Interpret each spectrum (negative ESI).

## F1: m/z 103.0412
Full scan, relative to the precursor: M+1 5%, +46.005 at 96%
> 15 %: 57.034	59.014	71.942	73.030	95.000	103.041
Not annotated. Eluted at 6.4 min. Collision energy 53.

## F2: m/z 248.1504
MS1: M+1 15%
> 15 %: 59.014 [C2H3O2-]	71.014 [C3H3O2-]	159.175	233.098
Best ion formula, uncertain: C11H22NO5-. This scan alone may not settle the call. (p = 0.80). Eluted at 6.4 min. Collision energy 53.

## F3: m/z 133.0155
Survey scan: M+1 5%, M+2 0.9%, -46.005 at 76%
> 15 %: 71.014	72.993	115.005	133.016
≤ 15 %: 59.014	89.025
Losses from the precursor: H2O to 115.005. Eluted at 6.4 min. Collision energy 53.

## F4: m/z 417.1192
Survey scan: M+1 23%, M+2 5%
> 15 %: 59.014 [C2H3O2-]	71.014 [C3H3O2-]	85.030 [C4H5O2-]	91.976	93.035 [C6H5O-]	113.026	119.052	121.031	135.046 [C8H7O2-]	417.119 [C21H21O9- (precursor)]
≤ 15 %: 75.009 [C2H3O3-]	87.009 [C3H3O3-]	91.056 [C7H7-]	99.010 [C4H3O3-]
Best ion formula, uncertain: C21H21O9-. (p = 0.57). Eluted at 6.4 min. Collision energy 53.
Structure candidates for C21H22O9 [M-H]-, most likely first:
  24% Equol 7-O-glucuronide, O=C(O)C1OC(Oc2ccc3c(c2)OCC(c2ccc(O)cc2)C3)C(O)C(O)C1O
  76% other

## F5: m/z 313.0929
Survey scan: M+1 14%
> 15 %: 59.014 [C2H3O2-]	71.014 [C3H3O2-]	122.039	137.062 [C8H9O2-]	313.093 [C14H17O8- (precursor)]
≤ 15 %: 85.030 [C4H5O2-]	113.026	143.911	170.001	204.253
Ion C14H17O8-, likely [M-H]- of C14H18O8; structure open. (p = 0.86). Eluted at 6.4 min. Collision energy 53.

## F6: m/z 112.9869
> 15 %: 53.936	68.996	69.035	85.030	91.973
No annotation. Eluted at 6.4 min. Collision energy 53.

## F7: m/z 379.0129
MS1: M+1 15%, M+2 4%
> 15 %: 167.052	240.043 [C14H8O4-•]
≤ 15 %: 59.018	211.040 [C13H7O3-]	240.066	255.066 [C15H11O4-]	299.058 [C16H11O6- (SO3 lost)]	335.022	362.080	379.012 [C16H11O9S- (precursor)]
Ion C16H11O9S-, likely [M-H]- of C16H12O9S; structure open. (p = 0.78). Eluted at 6.4 min. Collision energy 53.

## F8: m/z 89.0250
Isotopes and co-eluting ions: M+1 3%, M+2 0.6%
> 15 %: 89.025 [C3H5O3- (precursor)]
≤ 15 %: 71.014 [C3H3O2- (H2O lost)]	72.993 [C2HO3- (CH4 lost)]	87.009
Ion C3H5O3-, likely [M-H]- of C3H6O3; structure open. (p = 0.84). Eluted at 6.5 min. Collision energy 53.
Structure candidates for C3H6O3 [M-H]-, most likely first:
  12% Lactic acid, CC(O)C(=O)O
  8% 1,1-dihydroxypropan-2-one, CC(=O)C(O)O
  6% Dihydroxyacetone, O=C(CO)CO
  5% prop-2-ene-1,1,2-triol, C=C(O)C(O)O
  4% 3,3-dihydroxypropanal, O=CCC(O)O
  65% other

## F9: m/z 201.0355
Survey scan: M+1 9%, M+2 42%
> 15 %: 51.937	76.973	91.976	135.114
Likely inorganic or metal-containing ion. (p = 0.65). Eluted at 6.5 min. Collision energy 53.

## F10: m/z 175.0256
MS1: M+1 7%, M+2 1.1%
> 15 %: 69.035 [C4H5O-]	87.009 [C3H3O3- (C3H4O3 lost)]
≤ 15 %: 91.974	113.026	114.911	157.016
Best ion formula, uncertain: C6H7O6-. (p = 0.86). Eluted at 6.6 min. Collision energy 53.

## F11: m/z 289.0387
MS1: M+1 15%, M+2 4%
> 15 %: 79.958	123.083	165.093 [C10H13O2-]	191.072 [C11H11O3- (H2O4S lost)]	209.083 [C11H13O4- (SO3 lost)]	289.039 [C11H13O7S- (precursor)]
≤ 15 %: 57.034 [C3H5O-]	81.035 [C5H5O-]	91.972	91.978	107.052	129.092	147.083 [C10H11O-]	151.042
Ion C11H13O7S-, likely [M-H]- of C11H14O7S; structure open. (p = 0.80). Eluted at 6.6 min. Collision energy 53.

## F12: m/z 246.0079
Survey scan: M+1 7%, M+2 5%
> 15 %: 80.051 [C5H6N-]	82.030 [C4H4NO-]	124.042	166.052 [C8H8NO3- (SO3 lost)]	246.008 [C8H8NO6S- (precursor)]
≤ 15 %: 91.976	122.026	137.061	155.147	201.969	225.895
Best ion formula, uncertain: C8H8NO6S-. Likely class: Organic sulfuric acids and derivatives. (p = 0.81). Eluted at 6.6 min. Collision energy 53.
Structure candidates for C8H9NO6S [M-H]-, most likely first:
  20% CC(=O)Nc1cc(O)cc(OS(=O)(=O)O)c1 (in silico)
  80% other

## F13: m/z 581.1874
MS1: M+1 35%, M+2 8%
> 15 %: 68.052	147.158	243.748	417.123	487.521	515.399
Best ion formula, uncertain: C27H33O14-. This scan alone may not settle the call. Some main peaks are unassigned, so the spectrum may be mixed. Eluted at 6.6 min. Collision energy 53.

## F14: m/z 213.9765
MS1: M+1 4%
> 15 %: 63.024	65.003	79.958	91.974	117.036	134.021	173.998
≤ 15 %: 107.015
Losses from the precursor: SO3 to 134.021. Eluted at 6.7 min. Collision energy 53.

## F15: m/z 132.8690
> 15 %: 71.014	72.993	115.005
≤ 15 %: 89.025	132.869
No annotation. The spectrum may be mixed. Eluted at 6.7 min. Collision energy 53.

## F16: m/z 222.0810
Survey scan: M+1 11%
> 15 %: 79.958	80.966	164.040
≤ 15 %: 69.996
Probably not a sample metabolite as such: calcium adduct ion, CaC10H16NO2-. (p = 0.73). Eluted at 6.7 min. Collision energy 53.

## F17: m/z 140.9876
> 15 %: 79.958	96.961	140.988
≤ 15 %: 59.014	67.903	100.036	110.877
Likely inorganic or metal-containing ion. (p = 0.80). Eluted at 6.8 min. Collision energy 53.

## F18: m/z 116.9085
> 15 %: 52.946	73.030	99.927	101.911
Likely inorganic or metal-containing ion. (p = 0.65) The spectrum may be mixed. Eluted at 6.8 min. Collision energy 53.

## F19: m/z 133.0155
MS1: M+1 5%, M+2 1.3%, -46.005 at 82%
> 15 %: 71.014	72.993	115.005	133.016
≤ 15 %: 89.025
Losses from the precursor: H2O to 115.005. Eluted at 6.8 min. Collision energy 53.

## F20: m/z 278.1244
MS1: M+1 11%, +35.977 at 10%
> 15 %: 59.014 [C2H3O2-]	96.083 [C6H10N-]	129.072 [C10H9-]	158.083 [C7H12NO3-]	209.842	243.164	258.224
Best ion formula, uncertain: C11H20NO7-. This scan alone may not settle the call. (p = 0.73). Eluted at 6.8 min. Collision energy 53.

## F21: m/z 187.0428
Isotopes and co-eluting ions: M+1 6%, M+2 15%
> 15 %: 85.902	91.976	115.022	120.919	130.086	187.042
Formula candidates: C8H11O3S- (38% of fragment height). Eluted at 6.8 min. Collision energy 53.

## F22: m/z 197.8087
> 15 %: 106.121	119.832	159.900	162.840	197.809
Likely inorganic or metal-containing ion. (p = 0.65). Eluted at 6.8 min. Collision energy 53.

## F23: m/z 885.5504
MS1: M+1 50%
> 15 %: 78.959 [O3P-]	283.265 [C18H35O2-]	885.551 [C47H82O13P- (precursor)]
≤ 15 %: 91.975	96.971 [H2O4P-]	152.997 [C3H6O5P-]	241.012 [C6H10O8P-]
Probably PI 38:4, C47H83O13P, as [M-H]-. (p = 0.82). Eluted at 6.9 min. Collision energy 53.

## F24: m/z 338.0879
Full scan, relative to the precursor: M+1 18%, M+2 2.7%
> 15 %: 59.014 [C2H3O2-]	71.014 [C3H3O2-]	85.030 [C4H5O2-]	91.974	120.047 [C7H6NO-]	162.057 [C9H8NO2-]	338.088 [C15H16NO8- (precursor)]
≤ 15 %: 70.030 [C3H4NO-]	108.047	134.062 [C8H8NO-]	159.912	175.026 [C6H7O6-]	233.031 [C8H9O8-]
Ion C15H16NO8-, likely [M-H]- of C15H17NO8; structure open. (p = 0.74). Eluted at 6.9 min. Collision energy 53.

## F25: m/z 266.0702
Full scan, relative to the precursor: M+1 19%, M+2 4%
> 15 %: 58.915	59.960	79.958	91.976	124.009 [C2H6NO3S-]	266.070 [C9H16NO6S- (precursor)]
Best ion formula, uncertain: C9H16NO6S-. This scan alone may not settle the call. (p = 0.78). Eluted at 6.9 min. Collision energy 53.

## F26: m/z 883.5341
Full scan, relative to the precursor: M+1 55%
> 15 %: 78.959 [O3P-]	883.536 [C47H80O13P- (precursor)]
≤ 15 %: 96.971 [H2O4P-]	152.997	241.012 [C6H10O8P-]	281.249 [C18H33O2-]
A weak lead: PI 38:5, C47H81O13P, [M-H]-. (p = 0.65). Eluted at 7.0 min. Collision energy 53.

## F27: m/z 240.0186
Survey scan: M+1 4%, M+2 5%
> 15 %: 79.958	80.965 [HO3S-]	124.008 [C2H6NO3S-]	240.019 [C6H10NO7S- (precursor)]
≤ 15 %: 119.941	121.993	136.008 [C3H6NO3S-]	207.992 [C5H6NO6S- (CH4O lost)]
Best ion formula, uncertain: C6H10NO7S-. (p = 0.50). Eluted at 7.0 min. Collision energy 53.
Structure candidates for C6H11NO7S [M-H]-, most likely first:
  14% COC(=O)C(O)C(=O)NCCS(=O)(=O)O (in silico)
  86% other

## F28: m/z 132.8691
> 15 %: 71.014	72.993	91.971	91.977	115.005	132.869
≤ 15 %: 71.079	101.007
Unknown. The spectrum may be mixed. Eluted at 7.0 min. Collision energy 53.

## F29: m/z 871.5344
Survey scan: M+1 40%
> 15 %: 78.959 [O3P-]	91.976	269.249 [C17H33O2-]	871.540 [C46H80O13P- (precursor)]
≤ 15 %: 82.067	93.996	96.970	152.998	183.848	241.010	363.410
Ion C46H80O13P-, likely [M-H]- of C46H81O13P; structure open. (p = 0.71). Eluted at 7.1 min. Collision energy 53.

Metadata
Sample origin: Rattus norvegicus
Acquired on: Thermo Q Exactive Orbitrap
Material: serum
Treatment: vehicle (saline)
Time: 3 weeks treatment
Health: control (group housed)
This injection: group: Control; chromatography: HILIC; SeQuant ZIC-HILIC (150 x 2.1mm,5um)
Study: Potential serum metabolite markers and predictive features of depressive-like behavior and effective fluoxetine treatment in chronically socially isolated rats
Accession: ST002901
